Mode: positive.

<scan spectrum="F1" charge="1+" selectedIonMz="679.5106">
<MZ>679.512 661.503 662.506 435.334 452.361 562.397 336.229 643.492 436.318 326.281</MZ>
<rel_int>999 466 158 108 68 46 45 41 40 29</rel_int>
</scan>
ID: [M+H]+ of C36H66N6O6; best candidate, uncertain: O=C1CCCCC(=O)NCCCCCCNC(=O)CCCCC(=O)NCCCCCCNC(=O)CCCCC(=O)NCCCCCCN1. Estimated probability 0.63. Eluted at 47.9 min.
Possible structures for C36H66N6O6 [M+H]+ (probability): O=C1CCCCC(=O)NCCCCCCNC(=O)CCCCC(=O)NCCCCCCNC(=O)CCCCC(=O)NCCCCCCN1: 0.63; other: 0.37
Fragment ions: m/z 326.281 C18H36N3O2+; m/z 336.229 C18H30N3O3+; m/z 435.334 C24H43N4O3+; m/z 436.318 C24H42N3O4+; m/z 452.361 C24H46N5O3+; m/z 562.397 C30H52N5O5+; m/z 643.492 C36H63N6O4+ loss of 2 H2O; m/z 661.503 C36H65N6O5+ loss of H2O; m/z 679.512 precursor

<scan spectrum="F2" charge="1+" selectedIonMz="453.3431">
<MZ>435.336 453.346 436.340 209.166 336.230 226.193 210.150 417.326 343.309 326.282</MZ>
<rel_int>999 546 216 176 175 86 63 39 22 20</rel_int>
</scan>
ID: [M+H]+ of C24H44N4O4; best candidate, uncertain: O=C1CCCCC(=O)NCCCCCCNC(=O)CCCCC(=O)NCCCCCCN1. Class: Lactams. Estimated probability 0.65. Eluted at 48.0 min.
Possible structures for C24H44N4O4 [M+H]+ (probability): O=C1CCCCC(=O)NCCCCCCNC(=O)CCCCC(=O)NCCCCCCN1: 0.65; O=C1CCCCCNC(=O)CCCCCNC(=O)CCCCCNC(=O)CCCCCN1: 0.08; other: 0.27
Fragment ions: m/z 209.166 C12H21N2O+; m/z 210.150 C12H20NO2+; m/z 435.336 C24H43N4O3+ loss of H2O; m/z 453.346 precursor

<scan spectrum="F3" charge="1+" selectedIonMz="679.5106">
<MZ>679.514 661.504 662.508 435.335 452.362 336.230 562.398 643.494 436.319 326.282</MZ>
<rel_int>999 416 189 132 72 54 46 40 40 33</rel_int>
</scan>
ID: C36H67N6O6+; most likely C36H66N6O6 as [M+H]+. No structure assigned. Estimated probability 0.75. Eluted at 48.4 min.
Possible structures for C36H66N6O6 [M+H]+ (probability): O=C1CCCCC(=O)NCCCCCCNC(=O)CCCCC(=O)NCCCCCCNC(=O)CCCCC(=O)NCCCCCCN1: 0.17; other: 0.83
Fragment ions: m/z 435.335 C24H43N4O3+; m/z 436.319 C24H42N3O4+; m/z 452.362 C24H46N5O3+; m/z 562.398 C30H52N5O5+; m/z 643.494 C36H63N6O4+ loss of 2 H2O; m/z 661.504 C36H65N6O5+ loss of H2O; m/z 679.514 precursor

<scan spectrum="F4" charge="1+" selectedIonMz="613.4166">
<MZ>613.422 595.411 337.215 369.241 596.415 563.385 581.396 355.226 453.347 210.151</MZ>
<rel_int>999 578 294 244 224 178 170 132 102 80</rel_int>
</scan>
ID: C31H57N4O8+; most likely C31H56N4O8 as [M+H]+. No structure assigned. Eluted at 48.5 min.

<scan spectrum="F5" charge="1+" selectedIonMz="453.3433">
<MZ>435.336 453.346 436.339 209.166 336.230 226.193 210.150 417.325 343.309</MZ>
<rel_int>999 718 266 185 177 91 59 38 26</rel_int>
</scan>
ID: [M+H]+ of C24H44N4O4; best candidate, uncertain: O=C1CCCCC(=O)NCCCCCCNC(=O)CCCCC(=O)NCCCCCCN1. Class: Lactams. Estimated probability 0.65. Eluted at 48.6 min.
Possible structures for C24H44N4O4 [M+H]+ (probability): O=C1CCCCC(=O)NCCCCCCNC(=O)CCCCC(=O)NCCCCCCN1: 0.65; O=C1CCCCCNC(=O)CCCCCNC(=O)CCCCCNC(=O)CCCCCN1: 0.08; other: 0.27
Fragment ions: m/z 209.166 C12H21N2O+; m/z 210.150 C12H20NO2+; m/z 435.336 C24H43N4O3+ loss of H2O; m/z 453.346 precursor

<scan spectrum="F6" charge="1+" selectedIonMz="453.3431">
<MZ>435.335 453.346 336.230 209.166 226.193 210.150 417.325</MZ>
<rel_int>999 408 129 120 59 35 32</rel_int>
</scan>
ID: [M+H]+ of C24H44N4O4; best candidate, uncertain: O=C1CCCCC(=O)NCCCCCCNC(=O)CCCCC(=O)NCCCCCCN1. Class: Lactams. Estimated probability 0.64. Eluted at 49.0 min.
Possible structures for C24H44N4O4 [M+H]+ (probability): O=C1CCCCC(=O)NCCCCCCNC(=O)CCCCC(=O)NCCCCCCN1: 0.64; O=C1CCCCCNC(=O)CCCCCNC(=O)CCCCCNC(=O)CCCCCN1: 0.08; other: 0.28
Fragment ions: m/z 209.166 C12H21N2O+; m/z 435.335 C24H43N4O3+ loss of H2O; m/z 453.346 precursor

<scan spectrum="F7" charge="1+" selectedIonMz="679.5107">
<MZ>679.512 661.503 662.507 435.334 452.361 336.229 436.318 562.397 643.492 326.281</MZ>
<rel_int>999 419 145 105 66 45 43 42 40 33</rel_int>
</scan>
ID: [M+H]+ of C36H66N6O6; best candidate, uncertain: O=C1CCCCC(=O)NCCCCCCNC(=O)CCCCC(=O)NCCCCCCNC(=O)CCCCC(=O)NCCCCCCN1. Estimated probability 0.63. Eluted at 49.0 min.
Possible structures for C36H66N6O6 [M+H]+ (probability): O=C1CCCCC(=O)NCCCCCCNC(=O)CCCCC(=O)NCCCCCCNC(=O)CCCCC(=O)NCCCCCCN1: 0.63; other: 0.37
Fragment ions: m/z 326.281 C18H36N3O2+; m/z 336.229 C18H30N3O3+; m/z 435.334 C24H43N4O3+; m/z 436.318 C24H42N3O4+; m/z 452.361 C24H46N5O3+; m/z 562.397 C30H52N5O5+; m/z 643.492 C36H63N6O4+ loss of 2 H2O; m/z 661.503 C36H65N6O5+ loss of H2O; m/z 679.512 precursor

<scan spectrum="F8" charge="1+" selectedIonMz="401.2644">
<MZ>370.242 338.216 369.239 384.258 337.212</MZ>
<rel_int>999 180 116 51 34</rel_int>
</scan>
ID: Tentative composition C20H37N2O6+. Some main peaks are unassigned, so the spectrum may be mixed. Eluted at 49.3 min.

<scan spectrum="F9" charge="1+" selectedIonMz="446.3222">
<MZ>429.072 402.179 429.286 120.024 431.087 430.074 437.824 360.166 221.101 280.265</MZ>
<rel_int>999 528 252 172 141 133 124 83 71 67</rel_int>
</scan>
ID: Tentative composition C22H44N3O6+. This ion alone may not settle the call. Some main peaks are unassigned, so the spectrum may be mixed. Eluted at 49.5 min.

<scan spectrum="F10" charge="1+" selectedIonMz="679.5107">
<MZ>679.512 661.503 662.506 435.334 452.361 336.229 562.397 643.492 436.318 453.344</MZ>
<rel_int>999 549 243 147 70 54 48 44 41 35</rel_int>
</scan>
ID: C36H67N6O6+; most likely C36H66N6O6 as [M+H]+. No structure assigned. Estimated probability 0.75. Eluted at 49.6 min.
Possible structures for C36H66N6O6 [M+H]+ (probability): O=C1CCCCC(=O)NCCCCCCNC(=O)CCCCC(=O)NCCCCCCNC(=O)CCCCC(=O)NCCCCCCN1: 0.17; other: 0.83
Fragment ions: m/z 336.229 C18H30N3O3+; m/z 435.334 C24H43N4O3+; m/z 436.318 C24H42N3O4+; m/z 452.361 C24H46N5O3+; m/z 453.344 C24H45N4O4+; m/z 562.397 C30H52N5O5+; m/z 643.492 C36H63N6O4+ loss of 2 H2O; m/z 661.503 C36H65N6O5+ loss of H2O; m/z 679.512 precursor

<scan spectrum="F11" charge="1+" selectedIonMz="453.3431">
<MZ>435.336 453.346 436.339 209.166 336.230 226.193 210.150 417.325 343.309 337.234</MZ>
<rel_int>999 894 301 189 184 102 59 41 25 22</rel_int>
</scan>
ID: [M+H]+ of C24H44N4O4; best candidate, uncertain: O=C1CCCCC(=O)NCCCCCCNC(=O)CCCCC(=O)NCCCCCCN1. Class: Lactams. Estimated probability 0.65. Eluted at 49.7 min.
Possible structures for C24H44N4O4 [M+H]+ (probability): O=C1CCCCC(=O)NCCCCCCNC(=O)CCCCC(=O)NCCCCCCN1: 0.65; O=C1CCCCCNC(=O)CCCCCNC(=O)CCCCCNC(=O)CCCCCN1: 0.08; other: 0.27
Fragment ions: m/z 209.166 C12H21N2O+; m/z 210.150 C12H20NO2+; m/z 417.325 C24H41N4O2+ loss of 2 H2O; m/z 435.336 C24H43N4O3+ loss of H2O; m/z 453.346 precursor

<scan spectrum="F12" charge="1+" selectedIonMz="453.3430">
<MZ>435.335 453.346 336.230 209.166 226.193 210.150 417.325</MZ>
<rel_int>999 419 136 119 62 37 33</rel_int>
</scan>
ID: [M+H]+ of C24H44N4O4; best candidate, uncertain: O=C1CCCCC(=O)NCCCCCCNC(=O)CCCCC(=O)NCCCCCCN1. Class: Lactams. Estimated probability 0.64. Eluted at 50.1 min.
Possible structures for C24H44N4O4 [M+H]+ (probability): O=C1CCCCC(=O)NCCCCCCNC(=O)CCCCC(=O)NCCCCCCN1: 0.64; O=C1CCCCCNC(=O)CCCCCNC(=O)CCCCCNC(=O)CCCCCN1: 0.08; other: 0.28
Fragment ions: m/z 209.166 C12H21N2O+; m/z 435.335 C24H43N4O3+ loss of H2O; m/z 453.346 precursor

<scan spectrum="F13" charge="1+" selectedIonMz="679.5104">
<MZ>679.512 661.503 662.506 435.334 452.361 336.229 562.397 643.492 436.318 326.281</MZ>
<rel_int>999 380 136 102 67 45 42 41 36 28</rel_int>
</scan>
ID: [M+H]+ of C36H66N6O6; best candidate, uncertain: O=C1CCCCC(=O)NCCCCCCNC(=O)CCCCC(=O)NCCCCCCNC(=O)CCCCC(=O)NCCCCCCN1. Estimated probability 0.62. Eluted at 50.2 min.
Possible structures for C36H66N6O6 [M+H]+ (probability): O=C1CCCCC(=O)NCCCCCCNC(=O)CCCCC(=O)NCCCCCCNC(=O)CCCCC(=O)NCCCCCCN1: 0.62; other: 0.38
Fragment ions: m/z 326.281 C18H36N3O2+; m/z 336.229 C18H30N3O3+; m/z 435.334 C24H43N4O3+; m/z 436.318 C24H42N3O4+; m/z 452.361 C24H46N5O3+; m/z 562.397 C30H52N5O5+; m/z 643.492 C36H63N6O4+ loss of 2 H2O; m/z 661.503 C36H65N6O5+ loss of H2O; m/z 679.512 precursor

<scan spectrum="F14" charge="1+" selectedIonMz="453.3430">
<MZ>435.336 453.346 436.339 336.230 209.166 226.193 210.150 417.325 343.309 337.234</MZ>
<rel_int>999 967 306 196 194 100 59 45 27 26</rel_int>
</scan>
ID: [M+H]+ of C24H44N4O4; best candidate, uncertain: O=C1CCCCC(=O)NCCCCCCNC(=O)CCCCC(=O)NCCCCCCN1. Class: Lactams. Estimated probability 0.65. Eluted at 50.3 min.
Possible structures for C24H44N4O4 [M+H]+ (probability): O=C1CCCCC(=O)NCCCCCCNC(=O)CCCCC(=O)NCCCCCCN1: 0.65; O=C1CCCCCNC(=O)CCCCCNC(=O)CCCCCNC(=O)CCCCCN1: 0.08; other: 0.27
Fragment ions: m/z 209.166 C12H21N2O+; m/z 210.150 C12H20NO2+; m/z 435.336 C24H43N4O3+ loss of H2O; m/z 453.346 precursor

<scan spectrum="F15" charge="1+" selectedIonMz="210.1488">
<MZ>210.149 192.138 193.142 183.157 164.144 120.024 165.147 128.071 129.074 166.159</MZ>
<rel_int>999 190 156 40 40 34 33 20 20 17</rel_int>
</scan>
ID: C12H20NO2+; most likely C12H19NO2 as [M+H]+. No structure assigned. Eluted at 50.7 min.

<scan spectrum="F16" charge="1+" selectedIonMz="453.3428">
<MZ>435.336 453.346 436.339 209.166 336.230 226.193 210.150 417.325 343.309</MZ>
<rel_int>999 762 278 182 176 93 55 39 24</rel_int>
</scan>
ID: [M+H]+ of C24H44N4O4; best candidate, uncertain: O=C1CCCCC(=O)NCCCCCCNC(=O)CCCCC(=O)NCCCCCCN1. Class: Lactams. Estimated probability 0.65. Eluted at 50.9 min.
Possible structures for C24H44N4O4 [M+H]+ (probability): O=C1CCCCC(=O)NCCCCCCNC(=O)CCCCC(=O)NCCCCCCN1: 0.65; O=C1CCCCCNC(=O)CCCCCNC(=O)CCCCCNC(=O)CCCCCN1: 0.08; other: 0.27
Fragment ions: m/z 209.166 C12H21N2O+; m/z 210.150 C12H20NO2+; m/z 435.336 C24H43N4O3+ loss of H2O; m/z 453.346 precursor

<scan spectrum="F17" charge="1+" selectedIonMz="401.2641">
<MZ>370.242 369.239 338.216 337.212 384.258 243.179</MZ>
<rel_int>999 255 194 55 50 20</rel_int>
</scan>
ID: Tentative composition C20H37N2O6+. Some main peaks are unassigned, so the spectrum may be mixed. Eluted at 50.9 min.

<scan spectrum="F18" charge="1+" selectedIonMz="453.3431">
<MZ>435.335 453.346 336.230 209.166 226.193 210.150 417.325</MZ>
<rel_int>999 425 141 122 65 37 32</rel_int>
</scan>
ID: [M+H]+ of C24H44N4O4; best candidate, uncertain: O=C1CCCCC(=O)NCCCCCCNC(=O)CCCCC(=O)NCCCCCCN1. Class: Lactams. Estimated probability 0.64. Eluted at 51.2 min.
Possible structures for C24H44N4O4 [M+H]+ (probability): O=C1CCCCC(=O)NCCCCCCNC(=O)CCCCC(=O)NCCCCCCN1: 0.64; O=C1CCCCCNC(=O)CCCCCNC(=O)CCCCCNC(=O)CCCCCN1: 0.08; other: 0.28
Fragment ions: m/z 209.166 C12H21N2O+; m/z 435.335 C24H43N4O3+ loss of H2O; m/z 453.346 precursor

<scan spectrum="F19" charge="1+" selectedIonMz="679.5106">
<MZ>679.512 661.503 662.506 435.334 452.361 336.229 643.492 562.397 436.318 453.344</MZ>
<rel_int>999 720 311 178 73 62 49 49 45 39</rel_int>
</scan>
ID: [M+H]+ of C36H66N6O6; best candidate, uncertain: O=C1CCCCC(=O)NCCCCCCNC(=O)CCCCC(=O)NCCCCCCNC(=O)CCCCC(=O)NCCCCCCN1. Estimated probability 0.62. Eluted at 51.2 min.
Possible structures for C36H66N6O6 [M+H]+ (probability): O=C1CCCCC(=O)NCCCCCCNC(=O)CCCCC(=O)NCCCCCCNC(=O)CCCCC(=O)NCCCCCCN1: 0.62; other: 0.38
Fragment ions: m/z 336.229 C18H30N3O3+; m/z 435.334 C24H43N4O3+; m/z 436.318 C24H42N3O4+; m/z 452.361 C24H46N5O3+; m/z 453.344 C24H45N4O4+; m/z 562.397 C30H52N5O5+; m/z 643.492 C36H63N6O4+ loss of 2 H2O; m/z 661.503 C36H65N6O5+ loss of H2O; m/z 679.512 precursor

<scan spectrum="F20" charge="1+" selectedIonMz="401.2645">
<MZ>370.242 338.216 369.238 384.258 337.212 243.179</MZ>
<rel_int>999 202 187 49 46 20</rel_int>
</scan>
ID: Tentative composition C20H37N2O6+. Some main peaks are unassigned, so the spectrum may be mixed. Eluted at 51.5 min.

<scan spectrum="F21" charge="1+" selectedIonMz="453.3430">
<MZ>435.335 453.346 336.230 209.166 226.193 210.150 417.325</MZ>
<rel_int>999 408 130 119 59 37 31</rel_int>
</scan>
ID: [M+H]+ of C24H44N4O4; best candidate, uncertain: O=C1CCCCC(=O)NCCCCCCNC(=O)CCCCC(=O)NCCCCCCN1. Class: Lactams. Estimated probability 0.64. Eluted at 51.8 min.
Possible structures for C24H44N4O4 [M+H]+ (probability): O=C1CCCCC(=O)NCCCCCCNC(=O)CCCCC(=O)NCCCCCCN1: 0.64; O=C1CCCCCNC(=O)CCCCCNC(=O)CCCCCNC(=O)CCCCCN1: 0.08; other: 0.28
Fragment ions: m/z 209.166 C12H21N2O+; m/z 435.335 C24H43N4O3+ loss of H2O; m/z 453.346 precursor

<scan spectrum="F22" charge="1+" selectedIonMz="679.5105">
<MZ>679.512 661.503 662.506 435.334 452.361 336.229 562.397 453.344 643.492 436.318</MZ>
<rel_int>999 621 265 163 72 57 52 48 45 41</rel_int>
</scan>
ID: [M+H]+ of C36H66N6O6; best candidate, uncertain: O=C1CCCCC(=O)NCCCCCCNC(=O)CCCCC(=O)NCCCCCCNC(=O)CCCCC(=O)NCCCCCCN1. Estimated probability 0.62. Eluted at 51.8 min.
Possible structures for C36H66N6O6 [M+H]+ (probability): O=C1CCCCC(=O)NCCCCCCNC(=O)CCCCC(=O)NCCCCCCNC(=O)CCCCC(=O)NCCCCCCN1: 0.62; other: 0.38
Fragment ions: m/z 336.229 C18H30N3O3+; m/z 435.334 C24H43N4O3+; m/z 436.318 C24H42N3O4+; m/z 452.361 C24H46N5O3+; m/z 453.344 C24H45N4O4+; m/z 562.397 C30H52N5O5+; m/z 643.492 C36H63N6O4+ loss of 2 H2O; m/z 661.503 C36H65N6O5+ loss of H2O; m/z 679.512 precursor

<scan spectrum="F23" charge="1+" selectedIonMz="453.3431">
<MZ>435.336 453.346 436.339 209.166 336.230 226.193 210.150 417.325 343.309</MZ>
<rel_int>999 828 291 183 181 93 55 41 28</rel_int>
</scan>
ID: [M+H]+ of C24H44N4O4; best candidate, uncertain: O=C1CCCCC(=O)NCCCCCCNC(=O)CCCCC(=O)NCCCCCCN1. Class: Lactams. Estimated probability 0.65. Eluted at 52.0 min.
Possible structures for C24H44N4O4 [M+H]+ (probability): O=C1CCCCC(=O)NCCCCCCNC(=O)CCCCC(=O)NCCCCCCN1: 0.65; O=C1CCCCCNC(=O)CCCCCNC(=O)CCCCCNC(=O)CCCCCN1: 0.08; other: 0.27
Fragment ions: m/z 209.166 C12H21N2O+; m/z 210.150 C12H20NO2+; m/z 435.336 C24H43N4O3+ loss of H2O; m/z 453.346 precursor

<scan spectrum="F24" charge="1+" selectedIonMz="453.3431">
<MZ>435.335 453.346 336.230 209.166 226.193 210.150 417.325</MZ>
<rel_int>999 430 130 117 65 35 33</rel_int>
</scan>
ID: [M+H]+ of C24H44N4O4; best candidate, uncertain: O=C1CCCCC(=O)NCCCCCCNC(=O)CCCCC(=O)NCCCCCCN1. Class: Lactams. Estimated probability 0.64. Eluted at 52.3 min.
Possible structures for C24H44N4O4 [M+H]+ (probability): O=C1CCCCC(=O)NCCCCCCNC(=O)CCCCC(=O)NCCCCCCN1: 0.64; O=C1CCCCCNC(=O)CCCCCNC(=O)CCCCCNC(=O)CCCCCN1: 0.08; other: 0.28
Fragment ions: m/z 209.166 C12H21N2O+; m/z 435.335 C24H43N4O3+ loss of H2O; m/z 453.346 precursor

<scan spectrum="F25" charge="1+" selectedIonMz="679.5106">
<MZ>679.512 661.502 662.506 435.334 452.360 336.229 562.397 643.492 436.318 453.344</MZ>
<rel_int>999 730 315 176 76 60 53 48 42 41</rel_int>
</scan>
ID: [M+H]+ of C36H66N6O6; best candidate, uncertain: O=C1CCCCC(=O)NCCCCCCNC(=O)CCCCC(=O)NCCCCCCNC(=O)CCCCC(=O)NCCCCCCN1. Estimated probability 0.62. Eluted at 52.3 min.
Possible structures for C36H66N6O6 [M+H]+ (probability): O=C1CCCCC(=O)NCCCCCCNC(=O)CCCCC(=O)NCCCCCCNC(=O)CCCCC(=O)NCCCCCCN1: 0.62; other: 0.38
Fragment ions: m/z 336.229 C18H30N3O3+; m/z 435.334 C24H43N4O3+; m/z 436.318 C24H42N3O4+; m/z 452.360 C24H46N5O3+; m/z 453.344 C24H45N4O4+; m/z 562.397 C30H52N5O5+; m/z 643.492 C36H63N6O4+ loss of 2 H2O; m/z 661.502 C36H65N6O5+ loss of H2O; m/z 679.512 precursor

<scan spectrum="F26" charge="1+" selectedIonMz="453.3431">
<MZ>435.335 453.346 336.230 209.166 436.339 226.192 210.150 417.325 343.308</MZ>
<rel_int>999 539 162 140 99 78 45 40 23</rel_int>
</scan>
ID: [M+H]+ of C24H44N4O4; best candidate, uncertain: O=C1CCCCC(=O)NCCCCCCNC(=O)CCCCC(=O)NCCCCCCN1. Class: Lactams. Estimated probability 0.65. Eluted at 52.9 min.
Possible structures for C24H44N4O4 [M+H]+ (probability): O=C1CCCCC(=O)NCCCCCCNC(=O)CCCCC(=O)NCCCCCCN1: 0.65; O=C1CCCCCNC(=O)CCCCCNC(=O)CCCCCNC(=O)CCCCCN1: 0.08; other: 0.27
Fragment ions: m/z 209.166 C12H21N2O+; m/z 210.150 C12H20NO2+; m/z 226.192 C12H24N3O+; m/z 417.325 C24H41N4O2+ loss of 2 H2O; m/z 435.335 C24H43N4O3+ loss of H2O; m/z 453.346 precursor

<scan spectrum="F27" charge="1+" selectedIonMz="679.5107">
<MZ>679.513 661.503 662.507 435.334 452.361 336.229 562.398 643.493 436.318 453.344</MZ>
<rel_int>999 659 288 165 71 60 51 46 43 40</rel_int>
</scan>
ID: [M+H]+ of C36H66N6O6; best candidate, uncertain: O=C1CCCCC(=O)NCCCCCCNC(=O)CCCCC(=O)NCCCCCCNC(=O)CCCCC(=O)NCCCCCCN1. Estimated probability 0.62. Eluted at 52.9 min.
Possible structures for C36H66N6O6 [M+H]+ (probability): O=C1CCCCC(=O)NCCCCCCNC(=O)CCCCC(=O)NCCCCCCNC(=O)CCCCC(=O)NCCCCCCN1: 0.62; other: 0.38
Fragment ions: m/z 336.229 C18H30N3O3+; m/z 435.334 C24H43N4O3+; m/z 436.318 C24H42N3O4+; m/z 452.361 C24H46N5O3+; m/z 453.344 C24H45N4O4+; m/z 562.398 C30H52N5O5+; m/z 643.493 C36H63N6O4+ loss of 2 H2O; m/z 661.503 C36H65N6O5+ loss of H2O; m/z 679.513 precursor

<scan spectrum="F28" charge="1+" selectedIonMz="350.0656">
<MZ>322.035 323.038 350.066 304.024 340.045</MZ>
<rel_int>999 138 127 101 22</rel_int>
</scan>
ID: Precursor loses C2H4 to 322.035, C2H6O to 304.024. Candidate ion formulas, none certain: C19H12NO6+ (69% of fragment height). Eluted at 53.3 min.

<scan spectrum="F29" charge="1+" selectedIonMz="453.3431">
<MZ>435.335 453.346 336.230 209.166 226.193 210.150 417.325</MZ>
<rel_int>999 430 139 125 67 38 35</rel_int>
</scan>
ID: [M+H]+ of C24H44N4O4; best candidate, uncertain: O=C1CCCCC(=O)NCCCCCCNC(=O)CCCCC(=O)NCCCCCCN1. Class: Lactams. Estimated probability 0.64. Eluted at 53.4 min.
Possible structures for C24H44N4O4 [M+H]+ (probability): O=C1CCCCC(=O)NCCCCCCNC(=O)CCCCC(=O)NCCCCCCN1: 0.64; O=C1CCCCCNC(=O)CCCCCNC(=O)CCCCCNC(=O)CCCCCN1: 0.08; other: 0.28
Fragment ions: m/z 209.166 C12H21N2O+; m/z 435.335 C24H43N4O3+ loss of H2O; m/z 453.346 precursor

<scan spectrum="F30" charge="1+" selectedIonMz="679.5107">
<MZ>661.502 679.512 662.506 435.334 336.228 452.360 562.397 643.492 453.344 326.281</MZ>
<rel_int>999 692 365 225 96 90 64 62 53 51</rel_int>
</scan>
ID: [M+H]+ of C36H66N6O6; best candidate, uncertain: O=C1CCCCC(=O)NCCCCCCNC(=O)CCCCC(=O)NCCCCCCNC(=O)CCCCC(=O)NCCCCCCN1. Estimated probability 0.63. Eluted at 53.6 min.
Possible structures for C36H66N6O6 [M+H]+ (probability): O=C1CCCCC(=O)NCCCCCCNC(=O)CCCCC(=O)NCCCCCCNC(=O)CCCCC(=O)NCCCCCCN1: 0.63; other: 0.37
Fragment ions: m/z 326.281 C18H36N3O2+; m/z 336.228 C18H30N3O3+; m/z 435.334 C24H43N4O3+; m/z 452.360 C24H46N5O3+; m/z 453.344 C24H45N4O4+; m/z 562.397 C30H52N5O5+; m/z 643.492 C36H63N6O4+ loss of 2 H2O; m/z 661.502 C36H65N6O5+ loss of H2O; m/z 679.512 precursor

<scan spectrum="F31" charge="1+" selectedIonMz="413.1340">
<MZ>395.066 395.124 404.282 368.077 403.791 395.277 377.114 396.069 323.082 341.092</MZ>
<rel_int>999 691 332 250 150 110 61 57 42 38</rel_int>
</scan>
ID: Precursor loses H2O to 395.124, C2H7N to 368.077. Eluted at 53.7 min.

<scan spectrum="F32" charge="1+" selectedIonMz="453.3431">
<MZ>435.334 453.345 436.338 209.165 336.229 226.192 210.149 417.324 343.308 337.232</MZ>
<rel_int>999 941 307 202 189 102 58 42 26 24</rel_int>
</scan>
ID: [M+H]+ of C24H44N4O4; best candidate, uncertain: O=C1CCCCC(=O)NCCCCCCNC(=O)CCCCC(=O)NCCCCCCN1. Class: Lactams. Estimated probability 0.65. Eluted at 53.7 min.
Possible structures for C24H44N4O4 [M+H]+ (probability): O=C1CCCCC(=O)NCCCCCCNC(=O)CCCCC(=O)NCCCCCCN1: 0.65; O=C1CCCCCNC(=O)CCCCCNC(=O)CCCCCNC(=O)CCCCCN1: 0.08; other: 0.27
Fragment ions: m/z 209.165 C12H21N2O+; m/z 210.149 C12H20NO2+; m/z 226.192 C12H24N3O+; m/z 336.229 C18H30N3O3+; m/z 417.324 C24H41N4O2+ loss of 2 H2O; m/z 435.334 C24H43N4O3+ loss of H2O; m/z 453.345 precursor

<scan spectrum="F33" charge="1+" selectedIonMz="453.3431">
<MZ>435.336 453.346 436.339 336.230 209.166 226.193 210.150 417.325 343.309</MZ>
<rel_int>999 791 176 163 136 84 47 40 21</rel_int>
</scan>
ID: [M+H]+ of C24H44N4O4; best candidate, uncertain: O=C1CCCCC(=O)NCCCCCCNC(=O)CCCCC(=O)NCCCCCCN1. Class: Lactams. Estimated probability 0.65. Eluted at 54.0 min.
Possible structures for C24H44N4O4 [M+H]+ (probability): O=C1CCCCC(=O)NCCCCCCNC(=O)CCCCC(=O)NCCCCCCN1: 0.65; O=C1CCCCCNC(=O)CCCCCNC(=O)CCCCCNC(=O)CCCCCN1: 0.08; other: 0.27
Fragment ions: m/z 209.166 C12H21N2O+; m/z 210.150 C12H20NO2+; m/z 435.336 C24H43N4O3+ loss of H2O; m/z 453.346 precursor

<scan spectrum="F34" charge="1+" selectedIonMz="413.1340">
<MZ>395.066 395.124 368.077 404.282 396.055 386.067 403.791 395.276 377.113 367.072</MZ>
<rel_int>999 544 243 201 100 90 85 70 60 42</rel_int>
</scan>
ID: Precursor loses H2O to 395.124, C2H7N to 368.077. Eluted at 54.2 min.

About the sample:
Source given for the study: environmental samples
Instrument: LTQ Orbitrap Velos Pro
This injection: health: hydraulic fracturing impacted; setting: Alex Branch stream; microcosm type: abiotic; treatment: DBNPA biocide; time: day 7; material: stream water
Project: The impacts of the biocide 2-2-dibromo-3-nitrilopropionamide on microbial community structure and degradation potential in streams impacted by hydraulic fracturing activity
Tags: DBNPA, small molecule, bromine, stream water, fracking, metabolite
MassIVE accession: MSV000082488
